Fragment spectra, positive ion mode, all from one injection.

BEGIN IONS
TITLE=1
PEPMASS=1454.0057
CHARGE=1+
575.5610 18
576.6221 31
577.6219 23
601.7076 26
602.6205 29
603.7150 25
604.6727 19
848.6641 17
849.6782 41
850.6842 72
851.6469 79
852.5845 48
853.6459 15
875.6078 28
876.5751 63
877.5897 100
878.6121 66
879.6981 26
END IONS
Tentative composition C81H147O17P2+. This ion alone may not settle the call. Much of the strong signal is not assigned to this ion. Elutes at 66.0 min.

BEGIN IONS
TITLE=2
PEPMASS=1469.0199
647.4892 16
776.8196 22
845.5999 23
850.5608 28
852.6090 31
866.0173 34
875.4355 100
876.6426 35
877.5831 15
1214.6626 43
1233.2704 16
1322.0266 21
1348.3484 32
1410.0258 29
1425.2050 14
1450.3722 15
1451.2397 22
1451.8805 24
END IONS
Tentative composition C81H148NO17P2+. Much of the strong signal is not assigned to this ion. Elutes at 65.4 min.

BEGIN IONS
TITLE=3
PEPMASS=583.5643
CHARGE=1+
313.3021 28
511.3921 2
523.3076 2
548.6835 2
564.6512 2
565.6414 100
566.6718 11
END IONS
Tentative composition C37H75O4+. A better scan would help confirm this. Much of the strong signal is not assigned to this ion. Elutes at 65.4 min.

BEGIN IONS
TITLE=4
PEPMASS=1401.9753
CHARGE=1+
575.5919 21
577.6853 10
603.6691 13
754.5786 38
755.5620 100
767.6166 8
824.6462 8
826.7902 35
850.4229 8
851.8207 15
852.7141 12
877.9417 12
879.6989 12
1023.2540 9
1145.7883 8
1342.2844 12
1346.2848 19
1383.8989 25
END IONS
Tentative composition C77H143O17P2+. This ion alone may not settle the call. Much of the strong signal is not assigned to this ion. Elutes at 65.7 min.

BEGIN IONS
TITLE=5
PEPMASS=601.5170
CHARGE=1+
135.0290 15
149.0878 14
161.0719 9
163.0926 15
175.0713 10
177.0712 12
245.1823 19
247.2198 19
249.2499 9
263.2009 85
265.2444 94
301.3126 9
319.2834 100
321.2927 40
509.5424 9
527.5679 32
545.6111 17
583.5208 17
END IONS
Tentative composition C39H69O4+. A better scan would help confirm this. Elutes at 66.1 min.

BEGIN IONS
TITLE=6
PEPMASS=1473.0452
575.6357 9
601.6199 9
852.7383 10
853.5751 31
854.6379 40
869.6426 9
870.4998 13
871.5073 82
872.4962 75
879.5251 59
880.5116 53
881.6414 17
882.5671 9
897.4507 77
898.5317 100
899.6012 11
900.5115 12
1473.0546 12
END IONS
Tentative composition C81H152NO17P2+. A better scan would help confirm this. Much of the strong signal is not assigned to this ion. Elutes at 66.0 min.

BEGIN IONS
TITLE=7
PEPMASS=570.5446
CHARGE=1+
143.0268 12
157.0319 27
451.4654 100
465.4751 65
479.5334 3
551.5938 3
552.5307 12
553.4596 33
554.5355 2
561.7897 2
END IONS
Tentative composition C35H72NO4+. A better scan would help confirm this. Much of the strong signal is not assigned to this ion. Elutes at 66.4 min.

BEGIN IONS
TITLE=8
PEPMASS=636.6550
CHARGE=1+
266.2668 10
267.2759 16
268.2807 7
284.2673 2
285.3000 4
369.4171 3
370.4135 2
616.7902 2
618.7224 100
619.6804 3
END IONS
Likely inorganic or metal-containing ion. Elutes at 66.1 min.

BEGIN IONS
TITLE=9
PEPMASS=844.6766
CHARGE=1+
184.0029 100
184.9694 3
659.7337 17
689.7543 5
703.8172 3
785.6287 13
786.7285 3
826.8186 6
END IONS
Tentative composition C48H95NO8P+. Elutes at 66.3 min.

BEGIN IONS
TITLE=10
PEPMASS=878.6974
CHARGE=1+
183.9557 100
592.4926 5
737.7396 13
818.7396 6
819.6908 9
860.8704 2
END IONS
Tentative composition C52H97NO7P+. Elutes at 65.7 min.

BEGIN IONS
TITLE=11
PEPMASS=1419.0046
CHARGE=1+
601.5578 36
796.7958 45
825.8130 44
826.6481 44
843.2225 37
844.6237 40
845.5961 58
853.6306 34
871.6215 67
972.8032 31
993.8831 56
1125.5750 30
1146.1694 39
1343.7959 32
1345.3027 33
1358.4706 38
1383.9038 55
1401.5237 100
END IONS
Tentative composition C77H146NO17P2+. A better scan would help confirm this. Much of the strong signal is not assigned to this ion. Elutes at 65.6 min.

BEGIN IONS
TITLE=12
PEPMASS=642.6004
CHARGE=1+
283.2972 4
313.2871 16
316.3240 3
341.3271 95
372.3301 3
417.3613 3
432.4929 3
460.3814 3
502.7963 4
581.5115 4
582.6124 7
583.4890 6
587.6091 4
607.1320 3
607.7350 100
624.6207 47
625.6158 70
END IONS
Tentative composition C39H80NO5+. Elutes at 65.3 min.

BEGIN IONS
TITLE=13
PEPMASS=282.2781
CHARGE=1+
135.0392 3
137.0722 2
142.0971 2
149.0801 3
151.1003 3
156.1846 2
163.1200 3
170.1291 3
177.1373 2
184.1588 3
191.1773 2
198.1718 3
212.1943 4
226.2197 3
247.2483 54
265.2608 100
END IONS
Tentative composition C18H36NO+. Much of the strong signal is not assigned to this ion. Elutes at 65.5 min.

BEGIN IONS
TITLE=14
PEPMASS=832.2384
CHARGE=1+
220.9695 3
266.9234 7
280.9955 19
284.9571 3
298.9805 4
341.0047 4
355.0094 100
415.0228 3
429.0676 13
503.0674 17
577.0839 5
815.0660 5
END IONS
Likely siloxane background ion. A better scan would help confirm this. Elutes at 65.2 min.

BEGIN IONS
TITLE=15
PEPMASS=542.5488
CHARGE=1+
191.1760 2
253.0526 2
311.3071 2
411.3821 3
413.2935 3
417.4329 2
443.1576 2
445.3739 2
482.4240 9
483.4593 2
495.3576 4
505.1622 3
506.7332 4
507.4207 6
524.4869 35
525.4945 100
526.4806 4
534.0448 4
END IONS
Tentative composition C34H72NO3+. A better scan would help confirm this. Much of the strong signal is not assigned to this ion. Elutes at 65.9 min.

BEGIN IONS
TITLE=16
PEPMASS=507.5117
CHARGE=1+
415.4881 5
417.4901 3
433.4843 21
435.5229 3
453.5022 100 C31H65O+ (loss of C3H2O)
END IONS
Tentative composition C34H67O2+. A better scan would help confirm this. Elutes at 65.9 min.

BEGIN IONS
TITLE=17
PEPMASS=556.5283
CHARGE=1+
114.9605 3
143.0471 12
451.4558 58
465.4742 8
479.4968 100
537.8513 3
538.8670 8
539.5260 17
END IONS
Tentative composition C34H70NO4+. A better scan would help confirm this. Much of the strong signal is not assigned to this ion. Elutes at 65.6 min.

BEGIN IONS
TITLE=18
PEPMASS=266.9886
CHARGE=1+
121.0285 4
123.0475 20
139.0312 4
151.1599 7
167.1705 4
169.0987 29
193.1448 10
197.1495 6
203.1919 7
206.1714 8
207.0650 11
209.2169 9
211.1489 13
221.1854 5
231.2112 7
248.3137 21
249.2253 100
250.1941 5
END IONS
Likely inorganic or metal-containing ion. A better scan would help confirm this. Elutes at 65.2 min.

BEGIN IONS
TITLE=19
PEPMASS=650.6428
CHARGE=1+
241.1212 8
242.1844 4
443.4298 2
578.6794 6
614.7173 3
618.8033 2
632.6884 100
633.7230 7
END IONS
Tentative composition C42H84NO3+. A better scan would help confirm this. Much of the strong signal is not assigned to this ion. Elutes at 65.8 min.

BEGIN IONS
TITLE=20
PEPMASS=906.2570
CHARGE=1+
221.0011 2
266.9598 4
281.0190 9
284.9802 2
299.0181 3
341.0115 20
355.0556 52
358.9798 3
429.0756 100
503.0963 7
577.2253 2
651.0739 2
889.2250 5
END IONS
Likely siloxane background ion. A better scan would help confirm this. Elutes at 66.5 min.

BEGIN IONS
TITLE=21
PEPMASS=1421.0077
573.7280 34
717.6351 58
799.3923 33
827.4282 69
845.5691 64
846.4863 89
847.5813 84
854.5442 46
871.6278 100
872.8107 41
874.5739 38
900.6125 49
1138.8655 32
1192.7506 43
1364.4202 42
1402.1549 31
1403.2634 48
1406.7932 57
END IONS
Tentative composition C77H146NO17P2+. What was isolated is the M+2 isotope of that ion. Elutes at 65.8 min.

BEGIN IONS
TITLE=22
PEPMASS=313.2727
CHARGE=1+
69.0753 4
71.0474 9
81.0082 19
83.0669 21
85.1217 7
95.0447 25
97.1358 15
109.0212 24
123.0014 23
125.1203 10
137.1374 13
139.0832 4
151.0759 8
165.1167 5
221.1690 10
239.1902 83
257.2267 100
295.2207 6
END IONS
Tentative composition C19H37O3+. Elutes at 65.4 min.

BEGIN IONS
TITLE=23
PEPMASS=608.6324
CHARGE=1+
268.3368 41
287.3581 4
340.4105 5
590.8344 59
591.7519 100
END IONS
Tentative composition C40H82NO2+. Much of the strong signal is not assigned to this ion. Elutes at 65.7 min.

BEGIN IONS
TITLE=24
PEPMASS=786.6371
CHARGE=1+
95.0852 4
97.1009 3
109.1010 3
121.1010 3
135.1169 3
184.0733 41 C5H15NO4P+
294.3154 7 C20H40N+
313.2737 14 C19H37O3+
321.3152 4
339.2892 11 C21H39O3+
364.2611 2
367.3206 17 C23H43O3+
392.2924 15 C20H43NO4P+
395.3516 100 C25H47O3+
420.3241 3
423.3830 13 C27H51O3+
474.3705 2
END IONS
A weak lead: PE O-40:2, C45H88NO7P, [M+H]+. Elutes at 65.4 min.

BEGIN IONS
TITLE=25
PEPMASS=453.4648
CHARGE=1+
95.0851 28 C7H11+
97.1008 38 C7H13+
103.0751 55 C5H11O2+
109.1009 24 C8H13+
117.0908 26 C6H13O2+
121.1010 29 C9H13+
125.0959 27 C8H13O+
135.1167 35 C10H15+
139.1117 31 C9H15O+
149.1323 33 C11H17+
153.1273 29 C10H17O+
163.1479 26 C12H19+
167.1429 20 C11H19O+
215.2004 20 C13H27O2+
229.2160 19 C14H29O2+
243.2316 18 C15H31O2+
257.2472 18 C16H33O2+
453.4661 100 C30H61O2+ precursor
END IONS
[M+H]+ of C30H60O2; a weak lead is methyl nonacosanoate, CCCCCCCCCCCCCCCCCCCCCCCCCCCCC(=O)OC or something close to it. Elutes at 65.9 min.
Ranked candidates for C30H60O2 [M+H]+: methyl nonacosanoate, CCCCCCCCCCCCCCCCCCCCCCCCCCCCC(=O)OC, p=0.37; ethyl octacosanoate, CCCCCCCCCCCCCCCCCCCCCCCCCCCC(=O)OCC, p=0.06; Octyl docosanoate, CCCCCCCCCCCCCCCCCCCCCC(=O)OCCCCCCCC, p=0.04; other, p=0.53

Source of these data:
Species: Homo sapiens
Acquired on: LTQ Orbitrap Velos
Material: Calu-3 2B4 cells
Method: lipidomics, positive mode
Treatment: MERS-CoV expressing RFP infection
Time: 3 hours
Study: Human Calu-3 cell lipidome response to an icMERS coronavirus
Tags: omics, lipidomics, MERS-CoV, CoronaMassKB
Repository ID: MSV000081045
